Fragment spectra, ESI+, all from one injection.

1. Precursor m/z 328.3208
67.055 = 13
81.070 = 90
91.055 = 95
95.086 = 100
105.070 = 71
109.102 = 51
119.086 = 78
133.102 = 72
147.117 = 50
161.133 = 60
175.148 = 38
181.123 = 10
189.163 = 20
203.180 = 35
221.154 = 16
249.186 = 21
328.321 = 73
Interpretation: Best ion formula, uncertain: C20H42NO2+. This spectrum alone may not be enough to confirm it. Confidence 0.70. Elutes at 15.2 min.

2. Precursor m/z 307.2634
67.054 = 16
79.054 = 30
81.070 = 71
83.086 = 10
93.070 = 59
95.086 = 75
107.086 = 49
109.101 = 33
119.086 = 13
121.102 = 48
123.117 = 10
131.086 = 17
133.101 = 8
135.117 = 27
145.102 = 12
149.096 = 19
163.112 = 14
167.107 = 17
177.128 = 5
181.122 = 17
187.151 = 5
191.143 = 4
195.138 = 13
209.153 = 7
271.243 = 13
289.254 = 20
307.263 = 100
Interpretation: Assigned ions: 121.102 C9H13+, 109.101 C8H13+, 107.086 C8H11+, 95.086 C7H11+, 93.070 C7H9+, 81.070 C6H9+. Ion formula C20H35O2+; adduct and structure open. Class: Fatty Acyls. Confidence 1.00. Elutes at 15.9 min.

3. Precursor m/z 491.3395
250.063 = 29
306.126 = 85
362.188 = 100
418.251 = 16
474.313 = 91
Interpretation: Best ion formula, uncertain: C28H48N2O3P+. This ion alone may not settle the call. Confidence 0.70. Elutes at 16.3 min.

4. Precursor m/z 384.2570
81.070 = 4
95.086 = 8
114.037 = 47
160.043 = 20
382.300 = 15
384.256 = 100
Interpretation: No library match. No confident formula. Low-mass fragments fit 95.086 C7H11+, 81.070 C6H9+. Elutes at 16.5 min.

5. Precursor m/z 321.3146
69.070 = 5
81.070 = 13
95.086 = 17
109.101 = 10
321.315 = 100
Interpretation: Peaks explained: 109.101 C8H13+, 95.086 C7H11+, 81.070 C6H9+. Tentatively the lipid FOH 22:3 (C22H40O, [M+H]+). Confidence 0.65. Elutes at 17.7 min.

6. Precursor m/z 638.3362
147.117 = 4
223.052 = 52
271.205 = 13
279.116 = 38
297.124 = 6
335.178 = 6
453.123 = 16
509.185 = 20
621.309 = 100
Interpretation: Peaks explained: 621.309 C33H51O7P2+, 223.052 C11H12O3P+. Best ion formula, uncertain: C33H54NO7P2+. Confidence 0.67. Elutes at 18.0 min.
Chance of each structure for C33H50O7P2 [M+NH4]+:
- 0.45 CC(C)(C)c1ccc(OP2OCC3(CO2)COP(=O)(Oc2ccc(C(C)(C)C)cc2C(C)(C)C)OC3)c(C(C)(C)C)c1
- 0.55 something else

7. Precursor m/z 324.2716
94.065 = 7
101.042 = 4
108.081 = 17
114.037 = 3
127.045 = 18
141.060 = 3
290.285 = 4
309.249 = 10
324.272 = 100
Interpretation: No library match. Tentative formulas, best first: C20H38NS+ (score 0.87, explains 100%). Under C20H38NS+: assigned ions: 290.285 C20H36N+, 114.037 C5H8NS+, 108.081 C7H10N+, 101.042 C5H9S+, 94.065 C6H8N+. Mass differences fit H2S to 290.285. Elutes at 18.9 min.

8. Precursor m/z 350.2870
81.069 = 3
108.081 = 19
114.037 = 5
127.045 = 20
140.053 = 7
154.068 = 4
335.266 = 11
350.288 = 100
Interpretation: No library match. Tentative formulas, best first: C22H40NS+ (score 0.26, explains 100%). Low-mass fragments fit 108.081 C7H10N+, 81.069 C6H9+. Elutes at 19.0 min.

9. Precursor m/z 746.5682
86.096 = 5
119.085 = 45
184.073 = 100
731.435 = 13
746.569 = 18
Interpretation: C41H81NO8P+; most likely C41H80NO8P as [M+H]+. No structure assigned. Confidence 0.85. Elutes at 19.2 min.

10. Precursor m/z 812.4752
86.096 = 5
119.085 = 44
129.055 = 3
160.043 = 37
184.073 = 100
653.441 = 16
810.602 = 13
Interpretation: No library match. No confident formula. Low-mass fragments fit 119.085 C9H11+, 86.096 C5H12N+. Elutes at 19.3 min.

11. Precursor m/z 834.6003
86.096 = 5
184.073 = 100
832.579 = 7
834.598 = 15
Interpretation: Fragments: 184.073 C5H15NO4P+, 86.096 C5H12N+. C48H85NO8P+; most likely C48H84NO8P as [M+H]+. No structure assigned. Class: Glycerophospholipids. Confidence 0.91. Elutes at 20.8 min.

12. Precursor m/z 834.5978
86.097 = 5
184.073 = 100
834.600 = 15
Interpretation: Fragment formulas: 184.073 C5H15NO4P+, 86.097 C5H12N+. [M+H]+ of PC 40:6, C48H84NO8P. Confidence 0.95. Elutes at 21.1 min.

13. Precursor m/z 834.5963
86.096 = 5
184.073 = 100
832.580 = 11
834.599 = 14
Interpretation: Main product ions: 184.073 C5H15NO4P+, 86.096 C5H12N+. C48H85NO8P+; most likely C48H84NO8P as [M+H]+. No structure assigned. Class: Glycerophospholipids. Confidence 0.82. Elutes at 21.3 min.

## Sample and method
Species: Mus musculus
MS platform: impact II
Preparation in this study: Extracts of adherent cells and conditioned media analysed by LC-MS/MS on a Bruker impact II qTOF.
Treatment: exposed to B. thailandensis
Strain: RAW264.7
Material: conditioned medium
Dose: MOI 200
Time: 24 h post exposure
Project: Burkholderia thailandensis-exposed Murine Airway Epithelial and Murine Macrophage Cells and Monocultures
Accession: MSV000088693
